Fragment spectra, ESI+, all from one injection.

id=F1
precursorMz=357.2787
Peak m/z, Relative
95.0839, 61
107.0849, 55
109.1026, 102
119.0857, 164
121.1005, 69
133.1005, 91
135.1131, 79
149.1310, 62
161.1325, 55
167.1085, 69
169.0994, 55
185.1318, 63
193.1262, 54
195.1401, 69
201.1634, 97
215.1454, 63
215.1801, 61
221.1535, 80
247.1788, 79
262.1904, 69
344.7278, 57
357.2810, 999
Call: Ion formula C24H37O2+; adduct and structure open. This scan alone may not settle the call. tR 296 s.

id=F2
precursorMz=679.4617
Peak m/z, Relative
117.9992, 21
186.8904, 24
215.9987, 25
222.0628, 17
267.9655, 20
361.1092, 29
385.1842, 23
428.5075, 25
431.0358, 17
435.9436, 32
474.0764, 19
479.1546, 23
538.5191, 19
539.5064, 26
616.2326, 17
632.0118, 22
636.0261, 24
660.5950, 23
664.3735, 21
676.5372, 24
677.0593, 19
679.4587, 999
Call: Best ion formula, uncertain: C33H68NaO12+. Another ion of the same compound would help confirm this. tR 309 s.

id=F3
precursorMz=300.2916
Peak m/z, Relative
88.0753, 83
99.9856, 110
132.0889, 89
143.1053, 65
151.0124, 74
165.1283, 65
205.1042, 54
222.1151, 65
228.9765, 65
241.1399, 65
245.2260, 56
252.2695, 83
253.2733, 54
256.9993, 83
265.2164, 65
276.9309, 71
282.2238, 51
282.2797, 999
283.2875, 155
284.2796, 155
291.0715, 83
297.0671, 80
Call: Precursor loses H2O to 282.2797. Likely formula C18H37NO2 ([M+H]+, ion C18H38NO2+). (p = 0.81). tR 324 s.

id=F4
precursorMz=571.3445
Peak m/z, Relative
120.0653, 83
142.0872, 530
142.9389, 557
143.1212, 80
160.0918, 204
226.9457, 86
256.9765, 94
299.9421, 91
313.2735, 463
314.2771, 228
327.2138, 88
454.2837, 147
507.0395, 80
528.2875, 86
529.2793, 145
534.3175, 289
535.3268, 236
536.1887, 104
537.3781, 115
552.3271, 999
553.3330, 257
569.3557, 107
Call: Fragments with one fitting formula: 142.0872 C7H12NO2+, 120.0653 C4H10NO3+. Formula: undetermined. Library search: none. tR 348 s.

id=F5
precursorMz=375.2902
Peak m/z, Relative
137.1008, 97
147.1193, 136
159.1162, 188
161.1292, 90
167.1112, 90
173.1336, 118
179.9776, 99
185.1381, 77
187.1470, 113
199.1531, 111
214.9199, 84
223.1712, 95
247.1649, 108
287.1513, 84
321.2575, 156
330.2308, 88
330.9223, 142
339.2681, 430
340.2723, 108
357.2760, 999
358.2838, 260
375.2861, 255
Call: Precursor loses 2 H2O to 339.2681, 3 H2O to 321.2575. Main product ions: 339.2681 C24H35O+, 321.2575 C24H33+, 187.1470 C14H19+, 173.1336 C13H17+, 159.1162 C12H15+. Ion formula C24H39O3+; adduct and structure open. tR 296 s.

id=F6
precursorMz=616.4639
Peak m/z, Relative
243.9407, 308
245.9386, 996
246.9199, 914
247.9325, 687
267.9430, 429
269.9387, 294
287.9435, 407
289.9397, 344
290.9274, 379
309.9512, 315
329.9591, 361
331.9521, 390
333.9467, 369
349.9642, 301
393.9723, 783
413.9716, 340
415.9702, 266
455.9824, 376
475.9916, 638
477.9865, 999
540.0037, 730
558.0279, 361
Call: Best ion formula, uncertain: C30H66NO11+. This scan alone may not settle the call. Much of the strong signal is not assigned to this ion. tR 292 s.

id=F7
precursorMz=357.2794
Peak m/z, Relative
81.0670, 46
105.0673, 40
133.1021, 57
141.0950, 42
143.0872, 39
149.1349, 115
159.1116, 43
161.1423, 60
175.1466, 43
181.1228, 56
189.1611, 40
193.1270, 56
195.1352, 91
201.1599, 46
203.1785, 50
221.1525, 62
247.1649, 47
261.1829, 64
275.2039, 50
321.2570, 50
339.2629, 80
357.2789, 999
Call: Precursor loses 2 H2O to 321.2570. Assigned ions: 221.1525 C14H21O2+, 203.1785 C15H23+, 181.1228 C11H17O2+, 133.1021 C10H13+. Ion formula C24H37O2+; adduct and structure open. tR 311 s.

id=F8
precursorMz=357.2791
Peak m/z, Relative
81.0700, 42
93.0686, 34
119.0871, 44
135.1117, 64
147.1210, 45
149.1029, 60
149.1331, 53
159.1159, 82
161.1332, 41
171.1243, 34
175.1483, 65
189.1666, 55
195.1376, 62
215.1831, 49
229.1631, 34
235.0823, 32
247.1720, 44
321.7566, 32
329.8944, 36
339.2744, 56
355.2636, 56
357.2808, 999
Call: Ion formula C24H37O2+; adduct and structure open. tR 312 s.

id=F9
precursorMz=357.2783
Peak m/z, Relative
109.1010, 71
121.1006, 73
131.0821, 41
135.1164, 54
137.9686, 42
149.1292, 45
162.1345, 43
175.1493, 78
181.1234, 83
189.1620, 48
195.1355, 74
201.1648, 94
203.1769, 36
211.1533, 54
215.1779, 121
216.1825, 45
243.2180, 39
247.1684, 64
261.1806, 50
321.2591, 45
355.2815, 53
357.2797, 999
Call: Precursor loses 2 H2O to 321.2591. Ion formula C24H37O2+; adduct and structure open. tR 314 s.

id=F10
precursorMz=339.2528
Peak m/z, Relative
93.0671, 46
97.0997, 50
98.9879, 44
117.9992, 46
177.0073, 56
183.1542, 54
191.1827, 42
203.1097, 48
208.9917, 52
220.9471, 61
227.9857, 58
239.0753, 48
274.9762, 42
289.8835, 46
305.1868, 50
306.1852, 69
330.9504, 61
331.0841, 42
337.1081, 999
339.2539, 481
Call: Best ion formula, uncertain: C18H36NaO4+. This scan alone may not settle the call. Much of the strong signal is not assigned to this ion. tR 297 s.

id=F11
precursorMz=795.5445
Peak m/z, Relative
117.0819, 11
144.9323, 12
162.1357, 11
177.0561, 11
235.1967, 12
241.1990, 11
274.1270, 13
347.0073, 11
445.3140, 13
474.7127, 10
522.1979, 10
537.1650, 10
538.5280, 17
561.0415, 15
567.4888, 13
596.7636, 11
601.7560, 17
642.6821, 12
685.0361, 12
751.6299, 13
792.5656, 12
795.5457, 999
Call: Best ion formula, uncertain: C39H80NaO14+. Another ion of the same compound would help confirm this. tR 342 s.

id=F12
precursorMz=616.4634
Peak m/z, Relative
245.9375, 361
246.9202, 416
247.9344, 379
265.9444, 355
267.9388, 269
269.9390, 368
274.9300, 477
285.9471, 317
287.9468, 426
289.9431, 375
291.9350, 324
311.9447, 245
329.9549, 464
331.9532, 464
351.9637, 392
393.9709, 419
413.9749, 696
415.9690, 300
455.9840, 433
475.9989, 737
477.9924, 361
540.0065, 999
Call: Best ion formula, uncertain: C30H66NO11+. This scan alone may not settle the call. Much of the strong signal is not assigned to this ion. tR 294 s.

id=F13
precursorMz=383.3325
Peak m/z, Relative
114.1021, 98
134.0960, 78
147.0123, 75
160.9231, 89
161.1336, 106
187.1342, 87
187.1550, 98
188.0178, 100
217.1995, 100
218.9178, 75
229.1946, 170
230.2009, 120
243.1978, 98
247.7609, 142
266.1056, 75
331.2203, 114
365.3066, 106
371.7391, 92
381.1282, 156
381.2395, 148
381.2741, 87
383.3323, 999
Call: Ion formula C27H43O+; adduct and structure open. This scan alone may not settle the call. tR 318 s.

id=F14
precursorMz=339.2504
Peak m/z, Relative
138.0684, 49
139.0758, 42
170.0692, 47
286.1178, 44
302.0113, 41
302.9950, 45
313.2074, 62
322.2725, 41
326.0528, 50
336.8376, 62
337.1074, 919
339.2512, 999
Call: Best ion formula, uncertain: C18H36NaO4+. This scan alone may not settle the call. tR 295 s.

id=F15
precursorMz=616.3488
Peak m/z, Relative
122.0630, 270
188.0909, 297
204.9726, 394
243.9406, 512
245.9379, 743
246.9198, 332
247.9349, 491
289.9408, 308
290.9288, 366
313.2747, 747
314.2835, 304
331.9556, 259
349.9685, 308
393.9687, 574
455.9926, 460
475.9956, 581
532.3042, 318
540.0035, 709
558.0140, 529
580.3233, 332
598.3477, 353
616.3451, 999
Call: Best ion formula, uncertain: C27H55NO12P+. This scan alone may not settle the call. Much of the strong signal is not assigned to this ion. tR 341 s.

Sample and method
Species: Homo sapiens
Instrument: impact
Method: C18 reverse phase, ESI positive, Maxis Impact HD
Clinical group: healthy
Time: day 24
Extract: ethanol-water (9:1)
Material: feces
Project: Malawi Legume Study
